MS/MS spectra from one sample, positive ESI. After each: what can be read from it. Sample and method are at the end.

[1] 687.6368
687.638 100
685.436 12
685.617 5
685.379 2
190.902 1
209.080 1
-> Ion formula C42H84N2NaO3+; adduct and structure open. Another ion of the same compound would help confirm this. Retention 679 s.

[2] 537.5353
282.278 100 C18H36NO+
283.282 20
299.305 19 C18H39N2O+
281.294 14 C18H37N2+
300.308 5
537.535 3 precursor
-> Tentatively N-[2-(hexadecanoylamino)ethyl]hexadecanamide, CCCCCCCCCCCCCCCC(=O)NCCNC(=O)CCCCCCCCCCCCCCC or a related isomer (C34H68N2O2, [M+H]+). Likely class: Fatty Acyls. (p = 0.68). Retention 720 s.
Possible structures for C34H68N2O2 [M+H]+ (probability): N-[2-(hexadecanoylamino)ethyl]hexadecanamide, CCCCCCCCCCCCCCCC(=O)NCCNC(=O)CCCCCCCCCCCCCCC 0.68 | other 0.32

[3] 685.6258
386.341 100 C26H44NO+
384.325 64 C26H42NO+
387.345 29
401.352 24 C26H45N2O+
403.368 19 C26H47N2O+
385.330 17
667.614 17 C44H79N2O2+ (H2O lost)
105.069 12 C8H9+
668.618 9
355.297 9 C25H39O+
402.356 5
404.370 5
131.084 5 C10H11+
388.348 4
669.620 3
117.069 3
367.300 2
356.302 2
-> Best ion formula, uncertain: C44H81N2O3+. (p = 0.59). Retention 664 s.
Possible structures for C44H80N2O3 [M+H]+ (probability): CCCCCCCCCCCCCCCCCC(=O)NCc1cccc(CNC(=O)CCCCCCCCCCC(O)CCCCCC)c1 0.26 | other 0.74

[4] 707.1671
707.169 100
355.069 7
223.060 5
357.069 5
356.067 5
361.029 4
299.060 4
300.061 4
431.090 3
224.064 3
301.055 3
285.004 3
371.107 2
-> Reads as siloxane background ion. This scan alone may not settle the call. (p = 0.93). Retention 600 s.

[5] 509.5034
254.246 100 C16H32NO+
282.278 96 C18H36NO+
283.278 22
253.264 21 C16H33N2+
281.296 20
271.274 18 C16H35N2O+
255.249 16
299.305 14 C18H39N2O+
310.312 12
507.327 10
226.212 7
243.242 5 C14H31N2O+
272.275 5
227.220 4
256.265 4
311.312 4
300.304 4
-> Tentatively N-[2-(tetradecanoylamino)ethyl]hexadecanamide, CCCCCCCCCCCCCCCC(=O)NCCNC(=O)CCCCCCCCCCCCC or a related isomer (C32H64N2O2, [M+H]+). Likely class: Fatty Acyls. (p = 0.50). Retention 670 s.
Possible structures for C32H64N2O2 [M+H]+ (probability): N-[2-(tetradecanoylamino)ethyl]hexadecanamide, CCCCCCCCCCCCCCCC(=O)NCCNC(=O)CCCCCCCCCCCCC 0.50 | other 0.50

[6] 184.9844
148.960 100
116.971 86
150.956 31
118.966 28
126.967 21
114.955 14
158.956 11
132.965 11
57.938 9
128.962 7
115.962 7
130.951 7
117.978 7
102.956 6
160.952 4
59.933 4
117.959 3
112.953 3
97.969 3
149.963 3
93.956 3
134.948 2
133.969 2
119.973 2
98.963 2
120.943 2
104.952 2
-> Reads as inorganic or metal-containing ion. (p = 0.80). Retention 793 s.

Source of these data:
Source given for the study: food metagenome
Instrument: maXis
Sample: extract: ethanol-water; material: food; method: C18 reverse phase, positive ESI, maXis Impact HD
Title: GFOP - Food - Plate1-26;28
Keywords: Food, Global FoodOmics, GFOP, Beverage
Repository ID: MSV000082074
